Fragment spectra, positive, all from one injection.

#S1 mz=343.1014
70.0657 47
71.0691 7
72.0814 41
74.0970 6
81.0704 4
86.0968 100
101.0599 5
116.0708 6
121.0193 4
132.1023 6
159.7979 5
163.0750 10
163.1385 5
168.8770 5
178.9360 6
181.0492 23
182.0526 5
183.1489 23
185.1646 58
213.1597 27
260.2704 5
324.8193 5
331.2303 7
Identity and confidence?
Losses from the precursor: C6H10O5 to 181.0492. Low-mass fragments fit 132.1023 C6H14NO2+, 116.0708 C5H10NO2+, 86.0968 C5H12N+, 74.0970 C4H12N+, 72.0814 C4H10N+. Commonly read as 86.0968 (leucine or isoleucine immonium), though other structures fit. Formula: undetermined. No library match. Retention 2.7 min.

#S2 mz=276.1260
58.9958 7 C2H3S+
86.0064 10 C3H4NS+ (C9H18O4 lost)
86.9904 7 C3H3OS+ (C9H19NO3 lost)
93.0704 12 C7H9+ (C5H13NO4S lost)
95.0860 13 C7H11+ (C5H11NO4S lost)
97.0111 13 C5H5S+ (C7H17NO4 lost)
97.0652 14 C6H9O+ (C6H13NO3S lost)
99.0443 31 C5H7O2+ (C7H15NO2S lost)
107.0856 21 C8H11+ (C4H11NO4S lost)
109.1014 14 C8H13+ (C4H9NO4S lost)
113.0964 6 C7H13O+ (C5H9NO3S lost)
119.0857 8 C9H11+ (C3H11NO4S lost)
121.1012 8 C9H13+ (C3H9NO4S lost)
125.0962 25 C8H13O+ (C4H9NO3S lost)
132.0111 25 C4H6NO2S+ (C8H16O2 lost)
135.0805 6 C9H11O+ (C3H11NO3S lost)
137.0960 8 C9H13O+ (C3H9NO3S lost)
143.1065 10 C8H15O2+ (C4H7NO2S lost)
154.1225 17 C9H16NO+ (C3H6O3S lost)
172.1331 9 C9H18NO2+ (C3H4O2S lost)
195.0837 11 C11H15OS+ (CH7NO3 lost)
195.1375 8 C12H19O2+ (H3NO2S lost)
212.1099 28 C11H18NOS+ (CH2O2 + H2O lost)
212.1640 25 C12H22NO2+ (O2S lost)
230.1205 19 C11H20NO2S+ (CH2O2 lost)
258.1150 17
259.0992 9
276.1259 100 precursor
Best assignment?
Tentatively 2-(7-carboxyheptyl)-1,3-thiazolidine-4-carboxylic acid, O=C(O)CCCCCCCC1NC(C(=O)O)CS1 (C12H21NO4S, [M+H]+). Class: Carboxylic acids and derivatives. Retention 2.7 min.
Chance of each structure for C12H21NO4S [M+H]+: 2-(7-carboxyheptyl)-1,3-thiazolidine-4-carboxylic acid, O=C(O)CCCCCCCC1NC(C(=O)O)CS1 55%; not listed 45%

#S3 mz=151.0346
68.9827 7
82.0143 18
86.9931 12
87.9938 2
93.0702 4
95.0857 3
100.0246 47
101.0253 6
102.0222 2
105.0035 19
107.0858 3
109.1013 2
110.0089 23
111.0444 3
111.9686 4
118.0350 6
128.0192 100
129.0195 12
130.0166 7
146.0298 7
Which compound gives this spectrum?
Reads as magnesium adduct ion (MgC5H7N2O2+). Retention 2.7 min.

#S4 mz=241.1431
59.0498 93 C3H7O+ (C10H14O3 lost)
67.0548 5 C5H7+ (C8H14O4 lost)
71.0497 21 C4H7O+ (C9H14O3 lost)
83.0497 8 C5H7O+ (C8H14O3 lost)
85.0289 6 C4H5O2+ (C9H16O2 lost)
95.0496 5 C6H7O+ (C7H14O3 lost)
95.0858 5 C7H11+ (C6H10O4 lost)
99.0444 100 C5H7O2+ (C8H14O2 lost)
100.0478 6
107.0857 41 C8H11+ (C5H10O4 lost)
121.1012 9 C9H13+ (C4H8O4 lost)
123.0806 10 C8H11O+ (C5H10O3 lost)
123.1163 5 C9H15+ (C4H6O4 lost)
125.0961 35 C8H13O+ (C5H8O3 lost)
137.0959 7 C9H13O+ (C4H8O3 lost)
139.1118 5 C9H15O+ (C4H6O3 lost)
142.9481 6
143.1066 7 C8H15O2+ (C5H6O2 lost)
149.0961 7 C10H13O+ (C3H8O3 lost)
154.8510 5
159.9685 8
161.0960 6 C11H13O+ (C2H8O3 lost)
163.1118 7 C11H15O+ (C2H6O3 lost)
165.0907 14 C10H13O2+ (C3H8O2 lost)
207.1004 8
207.1376 6
223.1328 7 C13H19O3+ (H2O lost)
241.1421 5 precursor
What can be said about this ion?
Ion C13H21O4+, likely [M+H]+ of C13H20O4; structure open. Retention 2.7 min.
Chance of each structure for C13H20O4 [M+H]+: 6,6-dimethylundecane-2,5,7,10-tetrone, CC(=O)CCC(=O)C(C)(C)C(=O)CCC(C)=O (in silico) 13%; tridecane-2,5,9,12-tetrone, CC(=O)CCC(=O)CCCC(=O)CCC(C)=O 8%; CC12CCC3(OO1)C(C)(C)CCC(=O)C3(C)O2 3%; not listed 76%

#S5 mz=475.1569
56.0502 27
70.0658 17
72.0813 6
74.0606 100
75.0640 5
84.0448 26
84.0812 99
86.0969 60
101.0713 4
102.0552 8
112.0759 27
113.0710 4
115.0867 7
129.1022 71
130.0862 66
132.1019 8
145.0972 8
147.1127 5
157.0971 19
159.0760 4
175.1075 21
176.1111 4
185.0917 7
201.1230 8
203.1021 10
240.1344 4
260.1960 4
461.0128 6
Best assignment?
Low-mass fragments fit 157.0971 C7H13N2O2+, 147.1127 C6H15N2O2+, 145.0972 C6H13N2O2+, 132.1019 C6H14NO2+, 130.0862 C6H12NO2+, 129.1022 C6H13N2O+, 115.0867 C5H11N2O+, 112.0759 C6H10NO+, 102.0552 C4H8NO2+, 86.0969 C5H12N+, 84.0812 C5H10N+, 84.0448 C4H6NO+, 74.0606 C3H8NO+, 72.0813 C4H10N+. Commonly read as 86.0969 (leucine or isoleucine immonium), 84.0812 (lysine or pipecolate immonium), 84.0448 (glutamate or glutamine fragment), though other structures fit. Formula: undetermined. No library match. Retention 2.7 min.

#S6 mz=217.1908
61.0403 15
67.0548 34 C5H7+ (C6H18N2O2 lost)
69.0340 11 C4H5O+ (C7H20N2O lost)
79.0548 13 C6H7+ (C5H18N2O2 lost)
80.9483 21
81.0703 13 C6H9+ (C5H16N2O2 lost)
85.1016 10 C6H13+ (C5H12N2O2 lost)
95.0707 8
95.0858 38 C7H11+ (C4H14N2O2 lost)
109.1014 78 C8H13+ (C3H12N2O2 lost)
113.0599 95 C6H9O2+ (C5H16N2 lost)
119.0856 14 C9H11+ (C2H14N2O2 lost)
121.1012 10 C9H13+ (C2H12N2O2 lost)
128.9507 15
137.0960 30
139.1116 13 C9H15O+ (C2H10N2O lost)
146.9612 12
154.9414 10
155.0694 9
155.1065 100
172.1331 97 C9H18NO2+ (C2H7N lost)
172.9435 10
172.9519 29
173.0808 10
173.1171 87
174.1203 11
176.9715 61
189.0903 18
Best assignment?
Ion formula probably C11H25N2O2+. Another ion of the same compound would help confirm this. Retention 2.7 min.

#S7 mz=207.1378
59.0499 7 C3H7O+ (C10H12O lost)
73.0654 88 C4H9O+ (C9H10O lost)
84.9602 100
89.0238 8
91.0546 6 C7H7+ (C6H12O2 lost)
93.0337 6 C6H5O+ (C7H14O lost)
93.0704 8 C7H9+ (C6H10O2 lost)
95.0859 10 C7H11+ (C6H8O2 lost)
99.0444 7 C5H7O2+ (C8H12 lost)
99.0807 9 C6H11O+ (C7H8O lost)
102.9705 12
105.0701 8 C8H9+ (C5H10O2 lost)
107.0857 11 C8H11+ (C5H8O2 lost)
109.0652 7 C7H9O+ (C6H10O lost)
120.9807 6
121.0647 12 C8H9O+ (C5H10O lost)
121.1015 5 C9H13+ (C4H6O2 lost)
123.0804 12 C8H11O+ (C5H8O lost)
125.9863 20
131.0852 6 C10H11+ (C3H8O2 lost)
143.9966 33
149.0596 17 C9H9O2+ (C4H10 lost)
149.0958 24 C10H13O+ (C3H6O lost)
150.0995 9
151.1116 12 C10H15O+ (C3H4O lost)
153.0910 8 C9H13O2+ (C4H6 lost)
184.9691 14
207.1374 10 precursor
What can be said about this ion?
Composition C13H19O2+; not identified further. Possibly formed in the source. Retention 2.8 min.

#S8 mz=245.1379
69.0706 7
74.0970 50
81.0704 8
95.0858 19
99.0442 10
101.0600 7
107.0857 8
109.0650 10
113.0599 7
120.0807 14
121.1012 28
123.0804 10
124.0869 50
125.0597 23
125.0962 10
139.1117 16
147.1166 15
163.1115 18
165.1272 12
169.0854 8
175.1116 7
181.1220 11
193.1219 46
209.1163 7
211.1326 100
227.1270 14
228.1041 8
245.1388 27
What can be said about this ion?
Losses from the precursor: H2O to 227.1270, CH2O2 + H2O to 181.1220. Low-mass fragments fit 165.1272 C11H17O+, 139.1117 C9H15O+, 125.0962 C8H13O+, 125.0597 C7H9O2+, 124.0869 C6H10N3+, 123.0804 C8H11O+, 121.1012 C9H13+, 120.0807 C8H10N+, 113.0599 C6H9O2+, 109.0650 C7H9O+, 107.0857 C8H11+, 101.0600 C5H9O2+, 99.0442 C5H7O2+, 95.0858 C7H11+, 81.0704 C6H9+, 74.0970 C4H12N+. Formula: undetermined. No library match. Retention 2.8 min.

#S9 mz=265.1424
85.0654 3
93.0704 2
99.0443 7 C5H7O2+ (C10H14O2 lost)
101.0599 3
105.0702 2
107.0858 2
121.1012 3
129.0698 6 C10H9+ (C5H12O4 lost)
131.0854 9 C10H11+ (C5H10O4 lost)
141.0696 2
144.0568 2
149.0960 2
153.0906 2
159.0803 19 C11H11O+ (C4H10O3 lost)
161.0960 6 C11H13O+ (C4H8O3 lost)
167.1065 3
171.1169 2
187.0750 16 C12H11O2+ (C3H10O2 lost)
189.0907 7 C12H13O2+ (C3H8O2 lost)
191.1061 3
204.0776 7
219.1013 6 C13H15O3+ (C2H6O lost)
221.1163 2
231.1011 7 C14H15O3+ (CH6O lost)
249.1116 100 C14H17O4+ (CH4 lost)
265.1404 33
Which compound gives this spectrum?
Ion formula probably C15H21O4+. A better scan would help confirm this. Retention 2.8 min.

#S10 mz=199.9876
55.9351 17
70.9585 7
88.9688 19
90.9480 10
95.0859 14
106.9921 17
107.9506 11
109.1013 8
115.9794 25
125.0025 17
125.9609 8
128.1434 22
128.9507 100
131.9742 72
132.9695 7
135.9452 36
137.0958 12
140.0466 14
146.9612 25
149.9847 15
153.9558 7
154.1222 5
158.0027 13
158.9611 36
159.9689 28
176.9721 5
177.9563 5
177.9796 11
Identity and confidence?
Reads as inorganic or metal-containing ion. Retention 2.8 min.

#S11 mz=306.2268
59.0498 100 C3H7O+
77.9571 18
84.0448 27
89.0602 32 C4H9O2+
93.0704 20 C7H9+
107.0858 35 C8H11+ (C7H21NO5 lost)
125.0961 43 C8H13O+ (C7H19NO4 lost)
133.8299 18
143.1065 29 C8H15O2+ (C7H17NO3 lost)
146.0271 15
167.0675 60
188.0728 19
243.1579 33
289.1406 45
What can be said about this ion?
Ion formula probably C15H32NO5+. Retention 2.8 min.

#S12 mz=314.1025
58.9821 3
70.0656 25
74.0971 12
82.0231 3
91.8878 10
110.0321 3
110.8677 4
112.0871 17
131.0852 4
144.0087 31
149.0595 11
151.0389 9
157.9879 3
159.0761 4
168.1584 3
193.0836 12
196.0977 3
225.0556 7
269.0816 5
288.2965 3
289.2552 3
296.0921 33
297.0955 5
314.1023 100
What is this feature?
Composition C12H21NNaO5S+; not identified further. A better scan would help confirm this. Retention 2.8 min.

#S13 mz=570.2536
159.0801 3
181.0491 5 C9H9O4+
187.0750 3
189.0906 5 C12H13O2+
219.1011 13 C13H15O3+
220.1047 2
233.1167 3
249.1116 100 C14H17O4+
250.1150 16
Which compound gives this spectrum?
Ion C27H40NO12+, likely [M+NH4]+ of C27H36O12; structure open. Class: Lignan glycosides. Retention 2.8 min.
Chance of each structure for C27H36O12 [M+NH4]+: Lyoniside, COc1cc(C2c3c(cc(OC)c(O)c3OC)CC(CO)C2COC2OCC(O)C(O)C2O)cc(OC)c1O 30%; not listed 70%

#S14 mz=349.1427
71.0861 21 C5H11+
76.0221 69 C2H6NS+
99.0443 9 C5H7O2+
99.0807 29 C6H11O+
107.0857 34 C8H11+
114.0009 9 C4H4NOS+
116.0166 11 C4H6NOS+
117.0698 12 C9H9+
130.0499 11 C5H8NO3+
133.0432 9 C4H9N2OS+
135.0803 35 C9H11O+
144.0111 17 C5H6NO2S+
151.0387 66 C8H7O3+ (C6H18N2O3S lost)
153.0910 38 C9H13O2+ (C5H12N2O4S lost)
162.0216 65 C5H8NO3S+ (C9H17NO3 lost)
171.1009 12 C9H15O3+ (C5H10N2O3S lost)
179.0483 64 C5H11N2O3S+ (C9H14O3 lost)
179.0699 14 C10H11O3+ (C4H14N2O3S lost)
182.0994 10 C10H16NS+ (C4H9NO6 lost)
189.0325 16 C6H9N2O3S+ (C8H16O3 lost)
203.0733 29 C9H15O3S+ (C5H10N2O3 lost)
207.0646 60 C11H11O4+ (C3H14N2O2S lost)
210.0945 22 C11H16NOS+ (C3H9NO5 lost)
228.1049 23 C11H18NO2S+ (C3H7NO4 lost)
285.1258 13
313.1213 41 C14H21N2O4S+ (2 H2O lost)
331.1317 100
332.1343 15
Identity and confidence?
Ion C14H25N2O6S+, likely [M+H]+ of C14H24N2O6S; structure open. Class: Carboxylic acids and derivatives. Retention 2.8 min.
Chance of each structure for C14H24N2O6S [M+H]+: CCCCCC(=O)C(CC(=O)O)SCC(N)C(=O)NCC(=O)O (in silico) 10%; not listed 90%

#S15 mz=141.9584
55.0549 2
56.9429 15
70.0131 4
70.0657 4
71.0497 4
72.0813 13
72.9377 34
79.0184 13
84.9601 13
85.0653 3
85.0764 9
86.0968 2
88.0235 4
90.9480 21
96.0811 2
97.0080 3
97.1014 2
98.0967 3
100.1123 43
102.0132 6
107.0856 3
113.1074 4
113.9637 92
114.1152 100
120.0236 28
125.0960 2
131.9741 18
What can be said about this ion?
Reads as inorganic or metal-containing ion. Retention 2.8 min.

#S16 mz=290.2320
71.0497 7 C4H7O+
71.0861 11 C5H11+
76.0221 9
85.0652 8 C5H9O+
93.0702 7 C7H9+ (C8H23NO4 lost)
99.0443 19 C5H7O2+ (C10H25NO2 lost)
99.0807 25 C6H11O+ (C9H21NO3 lost)
107.0857 23 C8H11+ (C7H21NO4 lost)
109.1013 61 C8H13+ (C7H19NO4 lost)
110.1047 7
122.0270 84
123.0804 11 C8H11O+ (C7H21NO3 lost)
127.1117 57 C8H15O+ (C7H17NO3 lost)
132.0113 11
135.0803 25 C9H11O+ (C6H21NO3 lost)
151.1116 20 C10H15O+ (C5H17NO3 lost)
153.0907 22 C9H13O2+ (C6H19NO2 lost)
169.1220 8
171.1012 32
191.1427 15 C13H19O+ (C2H13NO3 lost)
203.0733 41
209.1533 48 C13H21O2+ (C2H11NO2 lost)
210.1565 10
227.1637 100 C13H23O3+ (C2H9NO lost)
228.1050 10
228.1671 18
274.1101 21
290.2320 9 precursor
Best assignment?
Ion C15H32NO4+, likely [M+NH4]+ of C15H28O4; structure open. Retention 2.8 min.

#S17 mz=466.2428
52.9048 4
58.9524 4
70.0657 17
73.0466 5
86.0967 8
91.8891 9
95.8555 5
167.9543 5
176.8843 5
213.2594 6
249.1116 100 C14H17O4+
250.1147 19
256.7261 5
356.9598 6
389.7465 6
394.1101 6
Annotation?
Ion formula probably C24H36NO8+. A better scan would help confirm this. Retention 2.8 min.

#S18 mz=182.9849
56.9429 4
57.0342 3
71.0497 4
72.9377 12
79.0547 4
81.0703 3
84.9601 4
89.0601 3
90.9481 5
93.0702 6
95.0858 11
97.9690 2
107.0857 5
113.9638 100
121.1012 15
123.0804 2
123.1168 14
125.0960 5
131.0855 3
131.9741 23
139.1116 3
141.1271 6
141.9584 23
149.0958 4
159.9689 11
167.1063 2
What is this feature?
Reads as inorganic or metal-containing ion. Retention 2.9 min.

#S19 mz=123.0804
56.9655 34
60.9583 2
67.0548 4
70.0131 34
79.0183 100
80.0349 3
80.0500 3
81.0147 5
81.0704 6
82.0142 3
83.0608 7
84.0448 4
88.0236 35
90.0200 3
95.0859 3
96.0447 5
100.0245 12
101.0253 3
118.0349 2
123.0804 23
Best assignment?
Ion C8H11O+, likely [M+H]+ of C8H10O; structure open. Retention 2.9 min.

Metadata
Sample origin: Homo sapiens
MS platform: Q Exactive
Study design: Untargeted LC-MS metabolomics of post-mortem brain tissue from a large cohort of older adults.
Material: brain tissue
Data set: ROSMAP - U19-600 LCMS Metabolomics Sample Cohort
